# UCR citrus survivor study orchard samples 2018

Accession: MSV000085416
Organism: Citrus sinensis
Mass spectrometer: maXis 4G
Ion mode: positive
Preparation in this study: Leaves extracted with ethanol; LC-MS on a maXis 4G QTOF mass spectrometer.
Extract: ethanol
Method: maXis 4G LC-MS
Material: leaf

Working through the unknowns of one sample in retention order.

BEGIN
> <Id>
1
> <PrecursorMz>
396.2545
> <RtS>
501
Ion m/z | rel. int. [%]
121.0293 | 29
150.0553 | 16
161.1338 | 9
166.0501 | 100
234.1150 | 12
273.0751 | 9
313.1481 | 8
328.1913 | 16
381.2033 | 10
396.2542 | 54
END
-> Ion formula probably C25H34NO3+. A better scan would help confirm this.
Fragment ions: 121.0293 = C7H5O2+; 150.0553 = C8H8NO2+; 166.0501 = C8H8NO3+; 328.1913 = C20H26NO3+ (C5H8 lost); 396.2542 = C25H34NO3+ (precursor)

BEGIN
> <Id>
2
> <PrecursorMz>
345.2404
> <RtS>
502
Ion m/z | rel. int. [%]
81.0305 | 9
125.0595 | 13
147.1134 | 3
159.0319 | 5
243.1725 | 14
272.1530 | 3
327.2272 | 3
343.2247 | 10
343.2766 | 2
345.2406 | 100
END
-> Ion formula probably C20H34NaO3+.

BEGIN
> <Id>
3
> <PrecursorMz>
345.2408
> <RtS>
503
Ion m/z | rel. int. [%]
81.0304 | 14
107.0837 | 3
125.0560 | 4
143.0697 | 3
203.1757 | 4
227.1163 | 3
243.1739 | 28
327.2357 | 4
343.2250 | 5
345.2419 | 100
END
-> Ion formula probably C20H34NaO3+.
Fragment ions: 81.0304 = C3H6NaO+; 143.0697 = C7H11O3+; 243.1739 = C17H23O+ (C3H11NaO2 lost); 345.2419 = C20H34NaO3+ (precursor)

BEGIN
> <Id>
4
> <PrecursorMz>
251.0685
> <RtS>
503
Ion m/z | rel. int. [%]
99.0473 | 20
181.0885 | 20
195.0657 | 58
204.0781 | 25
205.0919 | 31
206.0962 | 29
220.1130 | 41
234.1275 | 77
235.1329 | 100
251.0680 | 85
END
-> Formula: undetermined. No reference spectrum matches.

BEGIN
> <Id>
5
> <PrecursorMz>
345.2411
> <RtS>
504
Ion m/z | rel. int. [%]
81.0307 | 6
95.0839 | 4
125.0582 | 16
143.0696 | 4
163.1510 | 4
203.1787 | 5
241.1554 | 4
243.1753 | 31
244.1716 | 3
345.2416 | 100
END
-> C20H34NaO3+; most likely C20H34O3 as [M+Na]+. No structure assigned.
Fragment ions: 81.0307 = C3H6NaO+; 125.0582 = C5H10NaO2+; 143.0696 = C7H11O3+; 203.1787 = C15H23+ (C5H11NaO3 lost); 243.1753 = C17H23O+ (C3H11NaO2 lost); 345.2416 = C20H34NaO3+ (precursor)
Possible structures for C20H34O3 [M+Na]+ (probability): CC(C)CC(=O)OC1CC2(C)OC(C)(C)C1CC1C(C)CCC12, p=11%; CC1=CCC2(C)CCC(O)(C(C)C)C2C(OC(=O)CC(C)C)C1, p=5%; CCC(C)C(=O)OC(C)(C)C12CC3CC(C1)C(C(C)(C)O)(C3)C2, p=4%; none of these, p=80%

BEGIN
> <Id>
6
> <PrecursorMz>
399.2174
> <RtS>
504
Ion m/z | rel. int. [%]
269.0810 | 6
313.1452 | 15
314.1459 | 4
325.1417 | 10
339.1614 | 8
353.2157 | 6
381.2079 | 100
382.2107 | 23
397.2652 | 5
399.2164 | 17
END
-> Ion formula probably C24H31O5+. A better scan would help confirm this.

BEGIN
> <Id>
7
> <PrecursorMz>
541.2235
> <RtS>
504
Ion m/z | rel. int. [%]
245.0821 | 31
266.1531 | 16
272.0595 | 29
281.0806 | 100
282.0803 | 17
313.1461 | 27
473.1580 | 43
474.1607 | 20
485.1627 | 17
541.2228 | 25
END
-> Ion formula C33H33O7+; adduct and structure open. A better scan would help confirm this.

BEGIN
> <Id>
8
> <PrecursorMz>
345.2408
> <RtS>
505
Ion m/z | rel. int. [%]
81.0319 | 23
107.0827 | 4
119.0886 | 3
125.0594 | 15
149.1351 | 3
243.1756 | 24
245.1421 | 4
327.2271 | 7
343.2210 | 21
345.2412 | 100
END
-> Ion formula probably C20H34NaO3+.

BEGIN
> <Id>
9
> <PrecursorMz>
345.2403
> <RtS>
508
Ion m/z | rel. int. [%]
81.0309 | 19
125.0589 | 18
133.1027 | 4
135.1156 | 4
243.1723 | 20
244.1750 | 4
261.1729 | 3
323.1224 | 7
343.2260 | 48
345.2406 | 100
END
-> Ion formula probably C20H34NaO3+.
Fragment ions: 81.0309 = C3H6NaO+; 125.0589 = C7H9O2+; 243.1723 = C15H24NaO+ (C5H10O2 lost); 345.2406 = C20H34NaO3+ (precursor)

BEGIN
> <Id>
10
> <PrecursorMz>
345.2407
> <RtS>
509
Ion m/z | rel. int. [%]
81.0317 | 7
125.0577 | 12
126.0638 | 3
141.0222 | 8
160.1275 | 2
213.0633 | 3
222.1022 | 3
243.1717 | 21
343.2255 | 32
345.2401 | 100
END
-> Ion formula probably C20H34NaO3+.

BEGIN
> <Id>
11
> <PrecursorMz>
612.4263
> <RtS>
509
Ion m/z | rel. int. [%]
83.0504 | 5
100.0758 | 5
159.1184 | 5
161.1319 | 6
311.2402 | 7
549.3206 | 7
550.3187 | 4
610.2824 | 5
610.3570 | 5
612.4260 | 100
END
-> Ion formula probably C37H58NO6+.

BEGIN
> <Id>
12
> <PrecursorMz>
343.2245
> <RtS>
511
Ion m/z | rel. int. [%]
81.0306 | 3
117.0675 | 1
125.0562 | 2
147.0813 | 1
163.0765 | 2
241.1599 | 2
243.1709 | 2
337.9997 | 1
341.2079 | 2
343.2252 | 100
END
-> Ion formula probably C20H32NaO3+.

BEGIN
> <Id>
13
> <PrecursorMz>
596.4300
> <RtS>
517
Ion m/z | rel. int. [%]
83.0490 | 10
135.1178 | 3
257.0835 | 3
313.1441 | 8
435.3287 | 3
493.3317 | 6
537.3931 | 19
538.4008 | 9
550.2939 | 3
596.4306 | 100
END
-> Ion formula probably C37H58NO5+. Another ion of the same compound would help confirm this.
Fragment ions: 83.0490 = C5H7O+; 135.1178 = C10H15+; 257.0835 = C18H11NO+•; 313.1441 = C19H21O4+; 493.3317 = C32H45O4+ (C5H13NO lost); 537.3931 = C35H53O4+ (C2H5NO lost); 538.4008 = C35H54O4+•; 596.4306 = C37H58NO5+ (precursor)

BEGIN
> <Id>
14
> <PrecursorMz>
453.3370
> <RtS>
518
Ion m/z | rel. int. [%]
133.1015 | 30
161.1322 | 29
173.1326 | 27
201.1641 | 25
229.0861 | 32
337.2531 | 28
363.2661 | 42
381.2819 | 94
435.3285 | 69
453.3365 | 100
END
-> Ion formula C30H45O3+; adduct and structure open. A better scan would help confirm this.

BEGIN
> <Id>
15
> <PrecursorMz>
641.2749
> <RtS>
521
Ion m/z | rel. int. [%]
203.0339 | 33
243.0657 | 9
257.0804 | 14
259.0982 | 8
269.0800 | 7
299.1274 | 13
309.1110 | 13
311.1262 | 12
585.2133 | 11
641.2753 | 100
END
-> Ion formula probably C38H41O9+.
Fragment ions: 203.0339 = C11H7O4+; 243.0657 = C14H11O4+; 257.0804 = C15H13O4+; 269.0800 = C16H13O4+; 299.1274 = C18H19O4+; 585.2133 = C34H33O9+ (C4H8 lost); 641.2753 = C38H41O9+ (precursor)
Possible structures for C38H40O9 [M+H]+ (probability): furobinordentatin, C=CC(C)(C)c1c2c(c(O)c3ccc(=O)oc13)C1OC3c4c(c(C(C)(C)C=C)c5oc(=O)ccc5c4O)OC(C)(C)C3C1C(C)(C)O2, p=13%; C=CC(C)(C)c1c2c(c(O)c3ccc(=O)oc13)C(c1cc3c(O)c4c(c(C(C)(C)C5CO5)c3oc1=O)OC(C)(C)C=C4)CC(C)(C)O2 (in silico), p=3%; none of these, p=84%

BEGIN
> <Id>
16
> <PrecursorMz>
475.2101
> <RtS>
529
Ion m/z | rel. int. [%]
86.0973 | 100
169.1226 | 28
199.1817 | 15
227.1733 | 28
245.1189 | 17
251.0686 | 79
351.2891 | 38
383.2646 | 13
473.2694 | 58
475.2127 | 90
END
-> Low-mass fragments fit 169.1226 C10H17O2+. Formula: undetermined. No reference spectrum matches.

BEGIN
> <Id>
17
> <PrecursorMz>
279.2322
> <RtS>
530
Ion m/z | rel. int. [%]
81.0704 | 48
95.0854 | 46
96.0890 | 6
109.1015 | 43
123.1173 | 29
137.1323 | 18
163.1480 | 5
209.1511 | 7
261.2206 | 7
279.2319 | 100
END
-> Probably FA 18:3, C18H30O2, as [M+H]+.
Fragment ions: 81.0704 = C6H9+ (C12H22O2 lost); 95.0854 = C7H11+ (C11H20O2 lost); 109.1015 = C8H13+ (C10H18O2 lost); 123.1173 = C9H15+ (C9H16O2 lost); 137.1323 = C10H17+ (C8H14O2 lost); 163.1480 = C12H19+ (C6H12O2 lost); 261.2206 = C18H29O+ (H2O lost); 279.2319 = C18H31O2+ (precursor)

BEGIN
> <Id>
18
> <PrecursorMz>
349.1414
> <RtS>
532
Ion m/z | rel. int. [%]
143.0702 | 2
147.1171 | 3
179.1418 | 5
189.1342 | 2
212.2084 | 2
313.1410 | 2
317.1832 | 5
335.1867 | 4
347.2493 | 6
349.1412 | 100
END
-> Low-mass fragments fit 147.1171 C11H15+, 143.0702 C7H11O3+. Formula: undetermined. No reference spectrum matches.

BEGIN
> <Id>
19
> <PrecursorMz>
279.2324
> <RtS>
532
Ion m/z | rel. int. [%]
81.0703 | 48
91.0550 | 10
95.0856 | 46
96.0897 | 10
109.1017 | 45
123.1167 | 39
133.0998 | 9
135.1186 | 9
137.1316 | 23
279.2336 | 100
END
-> Probably FA 18:3, C18H30O2, as [M+H]+.
Fragment ions: 81.0703 = C6H9+ (C12H22O2 lost); 91.0550 = C7H7+ (C11H24O2 lost); 95.0856 = C7H11+ (C11H20O2 lost); 109.1017 = C8H13+ (C10H18O2 lost); 123.1167 = C9H15+ (C9H16O2 lost); 137.1316 = C10H17+ (C8H14O2 lost); 279.2336 = C18H31O2+ (precursor)

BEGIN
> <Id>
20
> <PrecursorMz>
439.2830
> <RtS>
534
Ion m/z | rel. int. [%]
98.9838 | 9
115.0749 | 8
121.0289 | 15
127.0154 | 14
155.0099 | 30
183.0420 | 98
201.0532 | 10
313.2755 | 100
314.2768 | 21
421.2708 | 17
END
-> Ion formula C21H44O7P+; adduct and structure open.
Fragment ions: 98.9838 = H4O4P+; 115.0749 = C6H11O2+; 121.0289 = C7H5O2+; 127.0154 = C2H8O4P+; 155.0099 = C3H8O5P+; 183.0420 = C5H12O5P+; 201.0532 = C5H14O6P+; 421.2708 = C21H42O6P+ (H2O lost)

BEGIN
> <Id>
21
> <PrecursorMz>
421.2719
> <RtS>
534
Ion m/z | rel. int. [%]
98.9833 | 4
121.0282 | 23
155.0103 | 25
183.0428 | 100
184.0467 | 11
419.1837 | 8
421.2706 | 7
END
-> Ion formula probably C21H42O6P+. A better scan would help confirm this.
Fragment ions: 121.0282 = C7H5O2+; 155.0103 = C3H8O5P+; 183.0428 = C5H12O5P+; 421.2706 = C21H42O6P+ (precursor)

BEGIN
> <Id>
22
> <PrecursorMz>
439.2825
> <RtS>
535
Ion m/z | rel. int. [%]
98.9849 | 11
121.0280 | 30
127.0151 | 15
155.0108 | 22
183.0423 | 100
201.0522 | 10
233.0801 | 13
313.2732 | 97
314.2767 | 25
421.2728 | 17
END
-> [M+H]+ of C21H43O7P; a weak lead is CCCCCCCCCCCCCCCC(=O)OCC(O)COP(=O)(O)OCC or something close to it.
Fragment ions: 98.9849 = H4O4P+; 121.0280 = C7H5O2+; 127.0151 = C2H8O4P+; 155.0108 = C3H8O5P+; 183.0423 = C5H12O5P+; 201.0522 = C5H14O6P+; 313.2732 = C19H37O3+ (C2H7O4P lost); 421.2728 = C21H42O6P+ (H2O lost)
Possible structures for C21H43O7P [M+H]+ (probability): CCCCCCCCCCCCCCCC(=O)OCC(O)COP(=O)(O)OCC, p=66%; CCCCCCCCCCCCCCCC(=O)OCC(O)COP(=O)(OC)OC, p=7%; none of these, p=27%

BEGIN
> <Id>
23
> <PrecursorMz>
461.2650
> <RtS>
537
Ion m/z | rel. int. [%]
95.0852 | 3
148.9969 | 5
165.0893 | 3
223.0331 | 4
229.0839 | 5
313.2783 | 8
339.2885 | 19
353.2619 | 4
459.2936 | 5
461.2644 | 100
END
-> Ion formula probably C21H43NaO7P+. A better scan would help confirm this.

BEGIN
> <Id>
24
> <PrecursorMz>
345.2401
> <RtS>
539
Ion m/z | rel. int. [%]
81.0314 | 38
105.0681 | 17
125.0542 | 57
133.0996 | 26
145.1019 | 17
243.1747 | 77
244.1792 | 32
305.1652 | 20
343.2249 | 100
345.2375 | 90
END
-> Formula: undetermined. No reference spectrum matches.

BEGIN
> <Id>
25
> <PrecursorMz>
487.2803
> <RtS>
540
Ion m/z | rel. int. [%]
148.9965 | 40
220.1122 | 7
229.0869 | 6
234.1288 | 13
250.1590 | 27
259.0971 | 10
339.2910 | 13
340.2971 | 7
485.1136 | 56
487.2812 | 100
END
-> Ion formula probably C23H45NaO7P+.

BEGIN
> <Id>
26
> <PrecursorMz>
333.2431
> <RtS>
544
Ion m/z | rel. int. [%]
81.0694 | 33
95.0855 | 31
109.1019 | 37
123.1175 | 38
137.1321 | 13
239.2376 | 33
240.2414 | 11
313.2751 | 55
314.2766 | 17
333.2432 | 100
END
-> Ion formula C21H33O3+; adduct and structure open.
Fragment ions: 81.0694 = C6H9+; 95.0855 = C7H11+; 109.1019 = C8H13+; 123.1175 = C9H15+; 137.1321 = C10H17+ (C11H16O3 lost); 333.2432 = C21H33O3+ (precursor)

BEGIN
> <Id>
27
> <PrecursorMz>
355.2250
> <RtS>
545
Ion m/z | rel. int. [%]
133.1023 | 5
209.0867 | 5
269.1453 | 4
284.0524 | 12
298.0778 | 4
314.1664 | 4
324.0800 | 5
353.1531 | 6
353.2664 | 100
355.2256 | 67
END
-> Ion formula C21H32NaO3+; adduct and structure open. Another ion of the same compound would help confirm this. Much of the strong signal is not assigned to this ion.

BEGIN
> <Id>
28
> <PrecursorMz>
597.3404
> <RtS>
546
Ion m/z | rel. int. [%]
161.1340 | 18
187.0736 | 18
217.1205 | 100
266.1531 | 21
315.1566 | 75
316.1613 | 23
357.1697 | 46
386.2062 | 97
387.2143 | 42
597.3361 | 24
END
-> Ion formula probably C33H50NaO8+.
Fragment ions: 187.0736 = C10H12NaO2+; 217.1205 = C12H18NaO2+; 315.1566 = C17H24NaO4+; 357.1697 = C21H25O5+; 386.2062 = C21H31NaO5+•; 387.2143 = C21H32NaO5+; 597.3361 = C33H50NaO8+ (precursor)

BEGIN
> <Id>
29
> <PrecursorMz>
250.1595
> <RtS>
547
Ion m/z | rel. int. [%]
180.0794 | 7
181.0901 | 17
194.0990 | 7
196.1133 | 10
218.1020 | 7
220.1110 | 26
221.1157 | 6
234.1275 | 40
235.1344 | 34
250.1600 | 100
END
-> Ion formula probably C18H20N+. The call may need more than this one scan.

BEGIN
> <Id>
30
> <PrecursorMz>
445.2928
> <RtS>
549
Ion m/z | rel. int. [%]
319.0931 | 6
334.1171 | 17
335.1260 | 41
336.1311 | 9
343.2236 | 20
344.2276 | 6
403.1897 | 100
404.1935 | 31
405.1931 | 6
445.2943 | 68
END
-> C25H42NaO5+; most likely C25H42O5 as [M+Na]+. No structure assigned. Much of the strong signal is not assigned to this ion.
